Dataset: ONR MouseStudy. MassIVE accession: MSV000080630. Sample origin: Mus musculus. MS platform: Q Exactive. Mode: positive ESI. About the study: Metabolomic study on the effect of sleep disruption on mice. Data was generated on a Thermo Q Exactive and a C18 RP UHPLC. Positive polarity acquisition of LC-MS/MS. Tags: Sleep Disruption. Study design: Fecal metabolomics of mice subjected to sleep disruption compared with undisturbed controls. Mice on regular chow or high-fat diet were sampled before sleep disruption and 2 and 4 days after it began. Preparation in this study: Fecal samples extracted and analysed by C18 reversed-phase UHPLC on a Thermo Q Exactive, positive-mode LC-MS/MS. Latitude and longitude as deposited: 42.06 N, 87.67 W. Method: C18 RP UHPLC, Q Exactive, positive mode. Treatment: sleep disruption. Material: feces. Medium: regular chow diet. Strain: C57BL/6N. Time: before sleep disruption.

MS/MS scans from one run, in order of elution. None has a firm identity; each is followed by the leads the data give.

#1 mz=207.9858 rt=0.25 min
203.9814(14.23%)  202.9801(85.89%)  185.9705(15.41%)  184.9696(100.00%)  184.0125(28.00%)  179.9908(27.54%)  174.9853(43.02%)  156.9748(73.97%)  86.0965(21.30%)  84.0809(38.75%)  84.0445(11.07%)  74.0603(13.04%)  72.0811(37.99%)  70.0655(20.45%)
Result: Likely inorganic or metal-containing ion. (p = 0.80)

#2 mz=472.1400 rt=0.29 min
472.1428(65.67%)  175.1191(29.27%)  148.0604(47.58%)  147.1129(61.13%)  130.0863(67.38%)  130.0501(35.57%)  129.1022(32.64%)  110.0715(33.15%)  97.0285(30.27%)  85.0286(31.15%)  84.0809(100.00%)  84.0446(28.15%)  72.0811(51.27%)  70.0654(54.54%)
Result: Fragments with one fitting formula: 130.0501 C5H8NO3+, 85.0286 C4H5O2+, 84.0809 C5H10N+, 84.0446 C4H6NO+, 72.0811 C4H10N+, 70.0654 C4H8N+. Commonly read as 84.0809 (lysine or pipecolate immonium), 84.0446 (glutamate or glutamine fragment), 70.0654 (proline immonium), though other structures fit. No formula scored well. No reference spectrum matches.

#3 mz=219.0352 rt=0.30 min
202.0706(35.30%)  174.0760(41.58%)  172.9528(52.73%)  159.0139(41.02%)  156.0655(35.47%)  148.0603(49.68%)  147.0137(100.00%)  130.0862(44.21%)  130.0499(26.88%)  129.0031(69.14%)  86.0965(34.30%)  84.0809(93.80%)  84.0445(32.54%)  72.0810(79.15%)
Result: Precursor loses C2H4O2 to 159.0139. No formula scored well. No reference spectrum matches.

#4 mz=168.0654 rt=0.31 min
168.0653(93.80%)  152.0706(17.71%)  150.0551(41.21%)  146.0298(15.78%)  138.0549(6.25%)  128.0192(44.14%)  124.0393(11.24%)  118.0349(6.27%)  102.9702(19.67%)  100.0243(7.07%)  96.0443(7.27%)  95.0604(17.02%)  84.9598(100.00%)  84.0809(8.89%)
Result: Best ion formula, uncertain: C8H10NO3+. Much of the strong signal is not assigned to this ion.

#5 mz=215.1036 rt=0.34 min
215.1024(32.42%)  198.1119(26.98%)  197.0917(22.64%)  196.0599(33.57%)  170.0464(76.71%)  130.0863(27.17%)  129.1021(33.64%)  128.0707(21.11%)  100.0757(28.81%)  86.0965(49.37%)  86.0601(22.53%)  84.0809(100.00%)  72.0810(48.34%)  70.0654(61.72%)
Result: Likely formula C9H14N2O4 ([M+H]+, ion C9H15N2O4+). (p = 0.75).
Annotated peaks: 70.0654 C4H8N+; 72.0810 C4H10N+; 84.0809 C5H10N+; 86.0601 C4H8NO+; 86.0965 C5H12N+; 100.0757 C5H10NO+; 128.0707 C6H10NO2+ (loss of C3H5NO2); 129.1021 C6H13N2O+ (loss of C3H2O3); 130.0863 C6H12NO2+ (loss of C3H3NO2); 197.0917 C9H13N2O3+ (loss of H2O); 215.1024 C9H15N2O4+ (precursor)

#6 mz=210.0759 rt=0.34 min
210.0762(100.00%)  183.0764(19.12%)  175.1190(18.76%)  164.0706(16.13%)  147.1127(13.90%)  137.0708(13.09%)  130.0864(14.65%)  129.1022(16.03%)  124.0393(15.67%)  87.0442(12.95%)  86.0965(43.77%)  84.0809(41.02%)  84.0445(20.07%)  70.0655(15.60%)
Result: Ion formula C10H12NO4+; adduct and structure open.

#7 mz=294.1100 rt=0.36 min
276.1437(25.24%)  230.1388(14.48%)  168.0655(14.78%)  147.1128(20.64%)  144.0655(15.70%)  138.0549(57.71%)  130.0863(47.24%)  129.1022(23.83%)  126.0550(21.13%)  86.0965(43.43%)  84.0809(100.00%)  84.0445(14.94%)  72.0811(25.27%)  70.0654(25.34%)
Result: Fragments with one fitting formula: 144.0655 C6H10NO3+, 86.0965 C5H12N+, 84.0809 C5H10N+, 84.0445 C4H6NO+, 72.0811 C4H10N+, 70.0654 C4H8N+. Commonly read as 86.0965 (leucine or isoleucine immonium), 84.0809 (lysine or pipecolate immonium), 70.0654 (proline immonium), though other structures fit. No formula scored well. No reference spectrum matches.

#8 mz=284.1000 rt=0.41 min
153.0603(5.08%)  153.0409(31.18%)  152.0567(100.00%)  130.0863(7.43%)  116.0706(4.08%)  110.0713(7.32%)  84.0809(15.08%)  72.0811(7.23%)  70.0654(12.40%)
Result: Tentatively Guanosine, Nc1nc2c(ncn2C2OC(CO)C(O)C2O)c(=O)[nH]1 (C10H13N5O5, [M+H]+). (p = 0.64).
Candidates for C10H13N5O5 [M+H]+, with the chance of each: 0.64 Guanosine, Nc1nc2c(ncn2C2OC(CO)C(O)C2O)c(=O)[nH]1; 0.36 none of these
Annotated peaks: 70.0654 C4H8N+; 72.0811 C4H10N+; 84.0809 C5H10N+; 110.0713 C5H8N3+; 116.0706 C5H10NO2+; 130.0863 C6H12NO2+; 152.0567 C5H6N5O+; 153.0409 C5H5N4O2+
